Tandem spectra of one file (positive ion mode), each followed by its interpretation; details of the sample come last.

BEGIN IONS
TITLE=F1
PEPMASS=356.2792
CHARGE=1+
57.0703 49 C4H9+ (*C(C)(C)C)
58.0737 3
89.0597 32
93.0698 6 C7H9+
95.0491 2
113.1324 2
121.0649 62 C8H9O+
122.0682 6
133.0861 17
139.0755 7 C8H11O2+
147.0804 4
165.0910 46 C10H13O2+
166.0943 6
183.1015 2
209.1172 3
227.1277 100 C12H19O4+ (*c1ccc(OCCOCCOCCO)cc1)
228.1310 16
317.2085 4
END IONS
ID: [M+NH4]+ of C20H34O4, probably CC(C)(C)CC(C)(C)c1ccc(OCCOCCOCCO)cc1. Class: Benzene and substituted derivatives. Observed at 5.3 min.
Structure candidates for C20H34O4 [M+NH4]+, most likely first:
- CC(C)(C)CC(C)(C)c1ccc(OCCOCCOCCO)cc1: 72%
- other: 28%

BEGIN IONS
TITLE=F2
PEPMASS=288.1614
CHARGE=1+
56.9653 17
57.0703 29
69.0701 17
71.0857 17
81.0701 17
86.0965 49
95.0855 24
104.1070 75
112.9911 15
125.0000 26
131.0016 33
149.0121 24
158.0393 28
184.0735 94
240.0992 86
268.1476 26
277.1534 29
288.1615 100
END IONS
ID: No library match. Formula: undetermined. Low-mass fragments fit 104.1070 C5H14NO+, 95.0855 C7H11+, 86.0965 C5H12N+, 81.0701 C6H9+, 71.0857 C5H11+, 69.0701 C5H9+, 57.0703 C4H9+. Often a marker: 104.1070 (choline); isomers are possible. Observed at 5.2 min.

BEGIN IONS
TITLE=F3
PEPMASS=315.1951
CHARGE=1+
57.0704 13 C4H9+
67.0545 5 C5H7+
71.0858 11 C5H11+
81.0700 8 C6H9+
85.1013 6 C6H13+
95.0855 9 C7H11+
104.1070 7
109.1013 7 C8H13+
165.0255 6
187.1119 100 C13H15O+
188.1153 16
199.1118 8 C14H15O+
213.1268 6 C15H17O+
227.1427 6 C16H19O+ (loss of C4H8O2)
256.0028 16
269.1894 7 C19H25O+ (loss of CH2O2)
312.0277 7
315.1949 58 C20H27O3+ (precursor)
END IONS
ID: Tentatively CC(C)c1ccc2c(c1)C(=O)CC1C(C)(C(=O)O)CCCC21C (C20H26O3, [M+H]+). Class: Prenol lipids. Observed at 5.2 min.
Structure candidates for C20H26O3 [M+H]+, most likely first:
- CC(C)c1ccc2c(c1)C(=O)CC1C(C)(C(=O)O)CCCC21C: 52%
- CC(C)c1ccc2c(c1)C(=O)CC1C(C)(OC=O)CCCC21C: 8%
- CC(C)c1ccc2c(c1)C(=O)CC1(C)C(C(=O)O)CCCC21C: 5%
- other: 35%

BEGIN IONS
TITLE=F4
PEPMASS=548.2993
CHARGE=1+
67.0545 14 C5H7+
81.0700 19 C6H9+
86.0965 20 C5H12N+
88.0393 63 C3H6NO2+
93.0699 13 C7H9+
95.0855 17 C7H11+
98.9841 16 H4O4P+
104.1070 76 C5H14NO+
105.1103 18
106.0499 36 C3H8NO3+
107.0855 10 C8H11+
155.0104 11 C3H8O5P+
173.0211 10 C3H10O6P+
184.0735 100 C5H15NO4P+
185.0771 25
289.2518 12 C20H33O+
363.2891 46 C23H39O3+
364.2923 14
END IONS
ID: Tentatively the lipid LPS 20:3 (C26H46NO9P, [M+H]+). Observed at 5.2 min.

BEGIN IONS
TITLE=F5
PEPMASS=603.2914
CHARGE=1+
67.0546 19 C5H7+
81.0701 18 C6H9+
91.0551 18 C7H7+
93.0700 18 C7H9+
95.0855 24 C7H11+
98.9842 43 H4O4P+
105.0700 21 C8H9+
119.0856 25 C9H11+
121.1013 20 C9H13+
131.0857 19 C10H11+
133.1013 24 C10H13+
155.0104 100 C3H8O5P+
171.1169 14 C13H15+
189.1637 14 C14H21+
203.1796 20 C15H23+
269.2256 37 C20H29+
287.2362 33 C20H31O+
361.2728 18 C23H37O3+
END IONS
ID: Ion formula probably C29H48O11P+. Observed at 5.2 min.

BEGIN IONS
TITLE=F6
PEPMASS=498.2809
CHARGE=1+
57.0704 9 C4H9+
71.0858 9 C5H11+
85.1014 6 C6H13+
86.0965 18 C5H12N+
88.0393 42 C3H6NO2+
95.0855 7 C7H11+
104.1070 86 C5H14NO+
105.1103 24
106.0499 21 C3H8NO3+
124.9999 7 C2H6O4P+
155.0104 24 C3H8O5P+
184.0735 100 C5H15NO4P+
185.0771 29
186.0780 9
313.2728 63 C19H37O3+
314.2760 16
393.2400 10 C19H38O6P+
479.3336 5
END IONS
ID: Probably LPS 16:0, C22H44NO9P, as [M+H]+. This scan alone may not settle the call. Observed at 5.3 min.

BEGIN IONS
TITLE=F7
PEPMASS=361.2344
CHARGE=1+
57.0703 2 C4H9+
67.0546 4 C5H7+
69.0703 3 C5H9+
79.0544 3 C6H7+
81.0700 6 C6H9+
91.0542 4 C7H7+
93.0709 4 C7H9+
95.0856 5 C7H11+
105.0335 4 C7H5O+
105.0699 3 C8H9+
119.0856 4 C9H11+
121.1013 3 C9H13+
126.0221 25
131.0856 3 C10H11+
133.1014 3 C10H13+
163.0753 8 C10H11O2+
164.0811 4
361.2348 100 C20H34NaO4+ (precursor)
END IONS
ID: Ion formula probably C20H34NaO4+. Another ion of the same compound would help confirm this. Observed at 5.3 min.

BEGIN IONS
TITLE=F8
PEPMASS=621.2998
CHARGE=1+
67.0546 48 C5H7+
79.0544 38 C6H7+
81.0700 55 C6H9+
91.0542 59 C7H7+
93.0699 49 C7H9+
95.0855 51 C7H11+
98.9842 63 H4O4P+
105.0699 40 C8H9+
119.0856 60 C9H11+
121.1012 32 C9H13+
129.0548 31 C6H9O3+
133.1014 44 C10H13+
155.0105 78 C3H8O5P+
203.1797 36 C15H23+
269.2259 48 C20H29+
287.2362 31 C20H31O+
361.2736 100 C23H37O3+
362.2774 30
END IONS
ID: Tentatively the lipid LPI 20:4 (C29H49O12P, [M+H]+). Observed at 5.2 min.

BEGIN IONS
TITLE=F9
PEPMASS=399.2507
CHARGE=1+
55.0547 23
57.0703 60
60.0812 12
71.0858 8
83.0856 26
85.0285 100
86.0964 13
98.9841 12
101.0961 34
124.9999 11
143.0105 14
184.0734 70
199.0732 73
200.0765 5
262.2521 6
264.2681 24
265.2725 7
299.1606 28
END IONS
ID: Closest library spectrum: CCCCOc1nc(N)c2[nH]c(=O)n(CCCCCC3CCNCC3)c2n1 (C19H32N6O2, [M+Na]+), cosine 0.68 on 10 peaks; too weak to name it. Formula: undetermined. Low-mass fragments fit 86.0964 C5H12N+, 85.0285 C4H5O2+, 83.0856 C6H11+, 71.0858 C5H11+, 60.0812 C3H10N+, 57.0703 C4H9+, 55.0547 C4H7+. Often a marker: 85.0285 (the acylcarnitine marker); isomers are possible. Observed at 5.3 min.

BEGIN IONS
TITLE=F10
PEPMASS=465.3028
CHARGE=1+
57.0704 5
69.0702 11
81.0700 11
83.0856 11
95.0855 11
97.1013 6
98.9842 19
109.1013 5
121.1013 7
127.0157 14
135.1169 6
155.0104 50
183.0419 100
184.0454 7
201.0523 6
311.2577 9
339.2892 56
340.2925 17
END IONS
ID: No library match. Formula: undetermined. Low-mass fragments fit 135.1169 C10H15+, 121.1013 C9H13+, 109.1013 C8H13+, 97.1013 C7H13+, 95.0855 C7H11+, 83.0856 C6H11+, 81.0700 C6H9+, 69.0702 C5H9+, 57.0704 C4H9+. Observed at 5.2 min.

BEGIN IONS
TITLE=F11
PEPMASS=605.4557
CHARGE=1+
67.0546 68 C5H7+
69.0702 41 C5H9+
79.0543 38 C6H7+
81.0700 100 C6H9+
91.0551 34 C7H7+
93.0699 71 C7H9+
95.0855 92 C7H11+
105.0699 45 C8H9+
107.0856 38 C8H11+
109.1012 34 C8H13+
117.0713 35
119.0857 45 C9H11+
121.1012 43 C9H13+
131.0858 63 C10H11+
133.1013 31 C10H13+
143.0857 31 C11H11+
145.1013 41 C11H13+
605.4569 72 C40H61O4+ (precursor)
END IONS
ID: Ion formula probably C40H61O4+. Observed at 5.3 min.

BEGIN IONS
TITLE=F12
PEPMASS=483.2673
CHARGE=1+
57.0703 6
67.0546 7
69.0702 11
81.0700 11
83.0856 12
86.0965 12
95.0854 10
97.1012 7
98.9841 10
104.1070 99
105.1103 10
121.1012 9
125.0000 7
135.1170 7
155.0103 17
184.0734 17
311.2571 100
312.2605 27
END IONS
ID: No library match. Formula: undetermined. Low-mass fragments fit 135.1170 C10H15+, 121.1012 C9H13+, 104.1070 C5H14NO+, 97.1012 C7H13+, 95.0854 C7H11+, 86.0965 C5H12N+, 83.0856 C6H11+, 81.0700 C6H9+, 69.0702 C5H9+, 67.0546 C5H7+, 57.0703 C4H9+. Often a marker: 104.1070 (choline); isomers are possible. Observed at 5.2 min.

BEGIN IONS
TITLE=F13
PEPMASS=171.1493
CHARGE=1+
55.0547 8 C4H7+
69.0706 4 C5H9+
72.0447 61 C3H6NO+ (loss of C6H13N)
73.0484 2
83.0857 17 C6H11+ (loss of C3H8N2O)
89.0710 93 C3H9N2O+ (loss of C6H10)
90.0749 4
100.1133 5
109.1020 3
111.0451 2
117.0707 2
122.0208 7
128.1441 2
131.0870 2
144.0637 2
148.9784 2
150.0160 7
171.1492 100 C9H19N2O+ (precursor)
END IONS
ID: Likely formula C9H18N2O ([M+H]+, ion C9H19N2O+). Observed at 5.1 min.
Structure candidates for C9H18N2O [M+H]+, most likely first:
- 3-Cyclohexyl-1,1-dimethylurea, CN(C)C(=O)NC1CCCCC1: 14%
- other: 86%

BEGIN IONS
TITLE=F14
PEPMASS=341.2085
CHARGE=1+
67.0546 6 C5H7+
79.0544 7 C6H7+
81.0700 12 C6H9+
91.0542 7 C7H7+
93.0698 6 C7H9+
95.0855 5 C7H11+
105.0335 25 C7H5O+
105.0699 5 C8H9+
109.0649 8 C7H9O+
117.0699 6 C9H9+
119.0857 5 C9H11+
129.0700 5 C10H9+
131.0857 7 C10H11+
163.0753 42 C10H11O2+
184.0734 8
283.2624 5
325.2142 5
341.2085 100 C20H30NaO3+ (precursor)
END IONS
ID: Likely formula C20H30O3 ([M+Na]+, ion C20H30NaO3+). Observed at 5.3 min.

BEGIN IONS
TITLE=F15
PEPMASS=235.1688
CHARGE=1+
57.0704 18 C4H9+ (*C(C)(C)C)
58.0741 1
67.0550 1
69.0702 1
81.0700 2 C6H9+
83.0863 1
93.0700 1 C7H9+
95.0855 2 C7H11+
107.0856 1 C8H11+
109.1012 1 C8H13+
121.1012 1 C9H13+
123.0440 1 C7H7O2+
135.1183 1
179.0852 1
179.1068 23 C11H15O2+ (*c1cc(C=O)cc(C(C)(C)C)c1O)
180.1102 4
219.2136 1
235.1691 100 C15H23O2+ (precursor)
END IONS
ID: [M+H]+ of C15H22O2, probably 3,5-Ditert-butyl-4-hydroxybenzaldehyde, CC(C)(C)c1cc(C=O)cc(C(C)(C)C)c1O. Observed at 5.3 min.
Structure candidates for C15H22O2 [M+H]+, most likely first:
- 3,5-Ditert-butyl-4-hydroxybenzaldehyde, CC(C)(C)c1cc(C=O)cc(C(C)(C)C)c1O: 85%
- 3,5-Di-tert-butylsalicylaldehyde, CC(C)(C)c1cc(C=O)c(O)c(C(C)(C)C)c1: 6%
- other: 9%

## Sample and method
Organism or sample type: Mus musculus
Mass spectrometer: Q-Exactive
Preparation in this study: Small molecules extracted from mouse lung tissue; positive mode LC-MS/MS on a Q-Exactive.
Material: lung tissue
Method: positive mode LC-MS/MS, Q-Exactive
Setting: On counter
Genotype: LDLR knockout
Latitude and longitude as deposited: 32.84 N, 117.26 W
Time: 6 weeks
Treatment: air control
Medium: high-fat diet
Data set: Mouse Lung Tissue Extract
